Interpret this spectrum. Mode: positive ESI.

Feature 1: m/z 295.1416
91.054 = 46 C7H7+, 93.066 = 56, 97.070 = 41, 103.051 = 138, 107.048 = 999 C7H7O+, 108.051 = 146, 121.064 = 872 C8H9O+, 122.066 = 75, 132.051 = 54, 145.066 = 156 C10H9O+, 147.081 = 210 C10H11O+, 149.059 = 71 C9H9O2+, 165.063 = 43, 171.081 = 111, 173.062 = 306, 183.079 = 45, 187.075 = 80
Which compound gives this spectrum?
Ion formula probably C12H23O8+. Possibly formed in the source. Retention 4.3 min.

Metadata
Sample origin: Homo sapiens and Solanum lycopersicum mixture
Mass spectrometer: maXis
Sample metadata: serum percent: 0; material: mixture of human serum (NIST SRM 1950), human fecal extracts and tomato seedling extract; extract: 70/30 methanol/water, SPE Oasis HLB
Study: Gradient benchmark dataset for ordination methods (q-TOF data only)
